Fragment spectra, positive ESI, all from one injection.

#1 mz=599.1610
105.0314 26 C7H5O+
149.0559 27
150.0651 20
154.0784 14
163.0720 33
164.0746 17
175.0107 17
177.0902 18 C11H13O2+
177.1116 16 C8H17O4+
178.0928 13
193.0890 22
210.1150 12
215.0260 24
233.0325 26
239.1528 13
243.1491 12
251.0455 98
252.0466 19
253.0497 16
265.1674 12
291.0753 100
292.0810 23
316.2279 15
349.1212 52
350.1182 14
365.1345 13
377.1826 17
400.1549 17
448.8405 13
503.3132 13
563.3756 21
577.5030 12
589.3908 16
590.3805 18
593.9140 17
596.3846 13
Annotation?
C30H33O9P2+; most likely C30H32O9P2 as [M+H]+. No structure assigned. This scan alone may not settle the call. Estimated probability 0.86. Elutes at 6.5 min.
Candidates for C30H32O9P2 [M+H]+, with the chance of each: CC(COP(=O)(Oc1ccccc1)Oc1ccccc1)OC(C)COP(=O)(Oc1ccccc1)Oc1ccccc1 (12%); O=P(OCCCOCCCOP(=O)(Oc1ccccc1)Oc1ccccc1)(Oc1ccccc1)Oc1ccccc1 (in silico) (5%); other (83%)

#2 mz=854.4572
105.0321 35 C7H5O+
111.0444 11 C6H7O2+
115.0728 49 C6H11O2+
116.0806 6
177.0894 79 C11H13O2+
178.0935 10
183.0993 14 C10H15O3+
201.1072 18
216.1432 5
255.1599 17
283.1086 7 C21H15O+
297.2834 5
311.2944 10 C20H39O2+
315.1783 36 C16H27O6+
316.1857 8
345.1287 5
377.1927 46 C21H29O6+
435.1275 6
477.2351 6 C22H37O11+
483.2166 8 C24H35O10+
515.2171 5
515.2848 25 C26H43O10+
516.2910 9
528.1377 6 C22H26NO14+
545.2312 6 C29H37O10+
577.2990 12
578.3049 11
579.3123 7
599.2777 6
643.3035 6
649.7083 6
777.4045 13 C41H61O14+ (loss of C2H7NO2)
799.3869 6
837.4220 10 C43H65O16+ (loss of NH3)
838.4407 7
854.4518 100 precursor
Annotation?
Tentative composition C43H68NO16+. Estimated probability 0.59. Elutes at 7.2 min.

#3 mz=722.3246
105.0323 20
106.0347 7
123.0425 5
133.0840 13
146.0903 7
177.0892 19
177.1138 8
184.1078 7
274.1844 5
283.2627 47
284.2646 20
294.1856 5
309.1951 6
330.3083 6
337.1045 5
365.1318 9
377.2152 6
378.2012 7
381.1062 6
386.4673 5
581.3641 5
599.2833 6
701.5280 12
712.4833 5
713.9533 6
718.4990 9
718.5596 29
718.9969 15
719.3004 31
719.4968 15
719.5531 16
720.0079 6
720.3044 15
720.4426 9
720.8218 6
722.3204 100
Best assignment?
Tentative composition C38H50NaO12+. The selected precursor is its M+1 isotope peak. Elutes at 7.2 min.

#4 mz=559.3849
101.0576 18 C5H9O2+
105.0320 8 C7H5O+
111.0439 31 C6H7O2+
112.0505 6
129.0528 28 C6H9O3+
177.0896 35 C11H13O2+
183.0981 6
201.1115 50 C10H17O4+
215.1257 12 C11H19O4+
219.1240 12 C10H19O5+
255.1893 12
261.1107 6 C15H17O4+
269.2111 12 C16H29O3+
270.2069 10
273.1690 85 C14H25O5+
274.1702 16
287.1848 12 C15H27O5+
327.2518 8 C19H35O4+
328.2573 6
329.1536 7
341.2665 100 C20H37O4+
342.2716 19
343.2692 11
361.6806 6
377.1932 6
401.2139 39 C20H33O8+
402.2267 12
415.2305 11 C21H35O8+
416.2399 12
428.2409 9
437.2891 6
498.3773 6
541.3724 19 C30H53O8+ (loss of H2O)
542.3680 10
543.3840 9
557.3829 9
What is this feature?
C30H55O9+; most likely C30H54O9 as [M+H]+. No structure assigned. Estimated probability 0.74. Elutes at 7.3 min.

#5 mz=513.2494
105.0314 36 C7H5O+
106.0500 8
111.0437 14 C6H7O2+
119.0485 33 C8H7O+
120.0514 14
123.0370 6
137.0655 7
141.1087 7
143.1042 8 C8H15O2+
158.9683 8
165.0821 7
167.1071 8 C10H15O2+
177.0894 100 C11H13O2+
178.0924 13
191.1064 50 C12H15O2+
201.1056 8
217.1192 6 C14H17O2+
265.1044 8 C14H17O5+
271.1334 9 C17H19O3+
273.1307 6 C13H21O6+
311.2088 12
312.2514 7
321.2849 7
321.3240 7
377.1920 36
378.2000 19
379.1929 7
391.2073 8 C22H31O6+
395.8053 8
431.7287 8
436.3304 6
496.3716 8
499.2337 7 C28H35O8+ (loss of CH2)
504.2838 8
510.3196 7
511.3038 11
Annotation?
Tentative composition C29H37O8+. Estimated probability 0.65. Elutes at 7.0 min.

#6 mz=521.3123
105.0317 27 C7H5O+
106.0358 6
107.0471 15 C7H7O+
123.0401 6
132.0988 5
135.0796 24 C9H11O+
143.0354 6
177.0889 61 C11H13O2+
177.1238 5
178.0907 7
184.1024 5
186.0851 6
199.1679 100 C12H23O2+
200.1724 14
201.1762 4
227.1250 4 C12H19O4+
231.0972 5
251.0433 5
253.1456 5
257.0673 5
291.0778 8
319.9359 5
339.2733 6
377.1917 23 C21H29O6+
379.1099 5
379.2396 5
380.7201 5
385.1207 29
399.2689 11 C22H39O6+
403.1267 6
403.3125 5
457.2475 6
502.1657 6
503.3292 5
518.8242 6
519.2354 8
Which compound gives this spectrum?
Tentative composition C29H45O8+. This ion alone may not settle the call. Estimated probability 0.86. Elutes at 7.6 min.

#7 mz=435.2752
101.0569 5
105.0321 24 C7H5O+
109.0023 4
129.0500 4
177.0894 100 C11H13O2+
178.0934 21
201.1070 7
251.0439 5
313.2377 15 C18H33O4+
314.2409 8
435.2732 6 precursor
Annotation?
Tentative composition C25H39O6+. Estimated probability 0.60. Elutes at 7.6 min.

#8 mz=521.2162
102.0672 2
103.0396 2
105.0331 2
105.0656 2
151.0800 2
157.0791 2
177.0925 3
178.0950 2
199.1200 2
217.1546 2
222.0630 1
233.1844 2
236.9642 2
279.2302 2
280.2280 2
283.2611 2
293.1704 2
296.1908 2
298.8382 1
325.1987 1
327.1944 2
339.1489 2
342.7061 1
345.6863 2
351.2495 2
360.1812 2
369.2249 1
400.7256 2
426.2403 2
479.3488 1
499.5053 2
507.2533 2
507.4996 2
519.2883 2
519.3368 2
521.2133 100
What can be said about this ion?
Tentative composition C28H34NaO8+. This ion alone may not settle the call. Elutes at 6.7 min.

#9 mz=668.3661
105.0331 53 C7H5O+
111.0431 9 C6H7O2+
111.0710 8
117.0894 10 C6H13O2+
123.0461 15
124.0826 8
129.0899 45 C7H13O2+
133.0862 22 C6H13O3+
149.0566 28
177.0902 100 C11H13O2+
210.1137 8 C11H16NO3+
221.1380 11 C10H21O5+
226.8134 9
243.1477 12
247.1492 8 C19H19+
267.1551 11 C15H23O4+
311.2931 28 C20H39O2+
312.2936 8
329.1936 55 C17H29O6+
330.1999 9
349.1630 26 C19H25O6+
354.2776 8 C24H36NO+
365.1365 19 C22H21O5+
371.2273 11 C16H35O9+
377.1938 74 C21H29O6+
378.1997 14
383.7401 8
447.4641 9
457.2407 10 C23H37O9+
469.9794 9
505.2453 22 C27H37O9+
529.3085 20 C31H45O7+
550.2756 8 C32H40NO7+
577.3030 16 C31H45O10+ (loss of C3H9NO2)
651.3448 10
668.3654 36 precursor
Best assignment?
C34H54NO12+; most likely C34H50O12 as [M+NH4]+. No structure assigned. Estimated probability 0.76. Elutes at 7.0 min.

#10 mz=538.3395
105.0327 14 C7H5O+
177.0893 63 C11H13O2+
178.0929 9
199.1674 100 C12H23O2+
200.1723 15
377.1940 19 C21H29O6+
378.1983 8
385.1156 7
399.2718 11 C22H39O6+
538.3446 4
Which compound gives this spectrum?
C29H48NO8+; most likely C29H44O8 as [M+NH4]+. No structure assigned. Estimated probability 0.85. Elutes at 7.6 min.

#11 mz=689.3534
105.0327 5 C7H5O+
111.0429 2
117.0894 2 C6H13O2+
124.0793 2
131.0702 2 C6H11O3+
133.0847 3 C6H13O3+
146.0945 4
155.0984 3
168.1044 2
175.0929 1
177.0918 4 C11H13O2+
178.0968 2
190.1205 3
221.1350 2 C10H21O5+
243.1504 1
263.1981 1
265.1604 1 C12H25O6+
283.2617 2 C18H35O2+
311.2927 8 C20H39O2+
312.2943 3
345.2244 1
346.2239 3
365.1311 3
366.1355 2
377.1909 3
378.1981 1
379.2138 1 C21H31O6+
549.2605 1
550.2682 1
551.2601 1 C32H39O8+
567.3137 1
685.1240 1
685.3932 2
686.4031 2
687.3307 1
689.3491 100 precursor
Best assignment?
C35H54NaO12+; most likely C35H54O12 as [M+Na]+. No structure assigned. This ion alone may not settle the call. Estimated probability 0.77. Elutes at 7.1 min.

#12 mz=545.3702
101.0571 15
102.0631 5
105.0350 8
111.0426 23 C6H7O2+
112.0453 6
129.0533 31 C6H9O3+
147.0648 10 C6H11O4+
177.0920 8 C11H13O2+
179.0951 6
183.1001 11 C10H15O3+
201.1112 56 C10H17O4+
202.1166 8
205.1186 13
221.1313 7 C17H17+
229.9320 5
255.1950 100 C15H27O3+
256.1977 15
273.2052 21 C15H29O4+
274.2106 5
281.1734 6 C16H25O4+
311.1455 11
327.2517 77 C19H35O4+
328.2523 21
329.1578 24 C16H25O7+
329.2533 9
345.2610 23 C19H37O5+
346.2689 15
401.2143 24 C20H33O8+
402.2222 7
437.2872 8
455.3034 8
456.3015 7
473.3097 34 C25H45O8+ (loss of C4H8O)
474.3124 8
507.4992 9
525.3797 6
Best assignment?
Tentative composition C29H53O9+. Estimated probability 0.51. Elutes at 7.0 min.

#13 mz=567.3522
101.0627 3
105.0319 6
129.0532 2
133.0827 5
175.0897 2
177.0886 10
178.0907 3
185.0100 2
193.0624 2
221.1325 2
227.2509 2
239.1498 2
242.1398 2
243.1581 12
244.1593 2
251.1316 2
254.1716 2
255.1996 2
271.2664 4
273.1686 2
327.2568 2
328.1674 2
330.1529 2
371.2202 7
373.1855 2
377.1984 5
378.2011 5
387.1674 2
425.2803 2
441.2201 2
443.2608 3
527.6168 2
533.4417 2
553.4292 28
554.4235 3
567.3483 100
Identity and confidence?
Tentative composition C29H52NaO9+. This ion alone may not settle the call. Elutes at 6.9 min.

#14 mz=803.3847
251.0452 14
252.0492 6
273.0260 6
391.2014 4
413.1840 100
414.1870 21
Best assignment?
Tentative composition C44H62NaO8P2+. Estimated probability 0.65. Elutes at 7.4 min.

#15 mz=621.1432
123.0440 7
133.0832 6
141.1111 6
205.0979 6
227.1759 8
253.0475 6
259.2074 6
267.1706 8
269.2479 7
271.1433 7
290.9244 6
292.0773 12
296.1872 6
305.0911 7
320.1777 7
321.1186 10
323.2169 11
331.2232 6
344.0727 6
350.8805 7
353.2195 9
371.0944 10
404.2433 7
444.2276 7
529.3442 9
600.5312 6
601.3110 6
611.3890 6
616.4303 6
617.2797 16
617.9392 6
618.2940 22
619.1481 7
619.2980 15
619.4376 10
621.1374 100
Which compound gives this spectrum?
Composition C30H32NaO9P2+; not identified further. This ion alone may not settle the call. Elutes at 6.5 min.

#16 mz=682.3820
101.0588 6 C5H9O2+
105.0333 21 C7H5O+
111.0427 9 C6H7O2+
123.0420 7 C7H7O2+
133.0847 6 C6H13O3+
143.1053 100 C8H15O2+
144.1107 11
177.0898 37 C11H13O2+
178.0935 12
183.1012 7 C10H15O3+
201.1127 5 C10H17O4+
227.1209 6
255.2322 8 C16H31O2+
337.1036 30 C20H17O5+
343.2054 15 C25H27O+
365.1346 43
366.1381 18
367.1375 5
377.1916 17 C21H29O6+
378.1979 6
395.2814 4
401.2158 8 C20H33O8+
471.2616 11 C24H39O9+
472.2605 5
523.2449 5 C27H39O10+
543.3080 9 C28H47O10+
592.3018 6
663.4497 4
679.4460 7
679.4922 6
682.3784 29 precursor
Best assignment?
Tentative composition C35H56NO12+. Estimated probability 0.65. Elutes at 6.9 min.

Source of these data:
Organism: Homo sapiens
Acquired on: maXis
Sample metadata: material: skin swab
Dataset: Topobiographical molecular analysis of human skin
